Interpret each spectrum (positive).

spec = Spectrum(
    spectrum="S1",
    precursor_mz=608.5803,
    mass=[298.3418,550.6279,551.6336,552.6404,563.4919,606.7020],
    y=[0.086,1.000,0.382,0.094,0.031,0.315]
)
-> Reads as inorganic or metal-containing ion. Estimated probability 0.80. tR 9.1 min.

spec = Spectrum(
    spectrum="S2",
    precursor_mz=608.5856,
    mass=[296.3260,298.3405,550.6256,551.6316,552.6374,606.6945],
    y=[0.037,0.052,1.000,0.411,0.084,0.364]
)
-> Reads as inorganic or metal-containing ion. Estimated probability 0.80. tR 9.0 min.

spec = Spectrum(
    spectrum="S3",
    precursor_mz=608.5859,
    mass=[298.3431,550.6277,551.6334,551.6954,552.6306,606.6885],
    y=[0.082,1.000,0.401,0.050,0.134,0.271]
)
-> Reads as inorganic or metal-containing ion. Estimated probability 0.80. tR 9.1 min.

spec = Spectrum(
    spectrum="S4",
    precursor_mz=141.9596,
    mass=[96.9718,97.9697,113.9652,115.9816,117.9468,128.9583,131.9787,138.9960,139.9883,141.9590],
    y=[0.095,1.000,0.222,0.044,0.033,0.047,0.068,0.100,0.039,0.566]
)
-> Reads as inorganic or metal-containing ion. Estimated probability 0.80. tR 10.0 min.

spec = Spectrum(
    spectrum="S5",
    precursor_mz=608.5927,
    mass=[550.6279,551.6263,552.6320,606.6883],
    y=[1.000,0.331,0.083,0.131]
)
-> Reads as inorganic or metal-containing ion. Estimated probability 0.80. tR 9.0 min.

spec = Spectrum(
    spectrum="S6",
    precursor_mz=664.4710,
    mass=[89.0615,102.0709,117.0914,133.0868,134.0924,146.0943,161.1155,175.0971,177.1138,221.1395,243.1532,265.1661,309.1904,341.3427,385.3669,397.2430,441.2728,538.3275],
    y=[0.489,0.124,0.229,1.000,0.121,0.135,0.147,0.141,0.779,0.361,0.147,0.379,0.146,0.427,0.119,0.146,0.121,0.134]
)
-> Unknown. tR 8.2 min.

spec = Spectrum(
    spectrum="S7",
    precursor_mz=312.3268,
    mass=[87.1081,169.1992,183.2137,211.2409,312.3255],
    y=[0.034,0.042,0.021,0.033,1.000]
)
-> Tentative composition C20H42NO+. This scan alone may not settle the call. tR 8.6 min.

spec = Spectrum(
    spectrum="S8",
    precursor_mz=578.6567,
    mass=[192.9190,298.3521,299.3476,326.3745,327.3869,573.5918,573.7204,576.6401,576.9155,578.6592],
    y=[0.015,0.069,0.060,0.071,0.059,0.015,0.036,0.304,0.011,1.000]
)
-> Tentative composition C40H84N+. tR 9.5 min.

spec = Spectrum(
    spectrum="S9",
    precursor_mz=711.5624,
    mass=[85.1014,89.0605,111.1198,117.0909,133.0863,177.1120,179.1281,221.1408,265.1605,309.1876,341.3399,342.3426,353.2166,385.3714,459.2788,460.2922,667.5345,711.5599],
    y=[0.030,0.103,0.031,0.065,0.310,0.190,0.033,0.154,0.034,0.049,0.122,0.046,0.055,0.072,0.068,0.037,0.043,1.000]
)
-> Ion C38H79O11+, likely [M+H]+ of C38H78O11; structure open. Estimated probability 0.79. tR 8.5 min.
Peak formulas, by exact mass: 711.5599 precursor | 667.5345 C36H75O10+ loss of C2H4O | 459.2788 C20H43O11+ | 385.3714 C24H49O3+ | 353.2166 C16H33O8+ | 341.3399 C22H45O2+ | 265.1605 C19H21O+ | 179.1281 C8H19O4+ | 117.0909 C6H13O2+ | 85.1014 C6H13+
Chance of each structure for C38H78O11 [M+H]+: CCCCCCCCCCCCCCCCCCOCCOCCOCCOCCOCCOCCOCCOCCOCCOCCO: 0.44 | not listed: 0.56

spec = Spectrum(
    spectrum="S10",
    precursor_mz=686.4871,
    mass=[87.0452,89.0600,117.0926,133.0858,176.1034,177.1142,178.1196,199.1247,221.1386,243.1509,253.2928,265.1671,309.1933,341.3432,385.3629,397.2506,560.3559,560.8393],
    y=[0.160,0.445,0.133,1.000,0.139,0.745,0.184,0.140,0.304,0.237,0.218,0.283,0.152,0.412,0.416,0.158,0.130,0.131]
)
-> Small ions: 117.0926 C6H13O2+, 89.0600 C4H9O2+, 87.0452 C4H7O2+. Commonly read as 89.0600 (polyethylene glycol unit), though other structures fit. tR 8.1 min.

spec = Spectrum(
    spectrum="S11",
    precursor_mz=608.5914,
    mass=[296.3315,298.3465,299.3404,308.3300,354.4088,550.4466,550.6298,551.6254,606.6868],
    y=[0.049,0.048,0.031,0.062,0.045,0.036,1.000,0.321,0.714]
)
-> Reads as inorganic or metal-containing ion. Estimated probability 0.80. tR 8.9 min.

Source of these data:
MS platform: maXis
Preparation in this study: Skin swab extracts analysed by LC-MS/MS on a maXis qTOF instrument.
Run type: standard
Material: Aveeno body product (lotion)
Study: skin swabs
Keywords: skin swabs, lesions
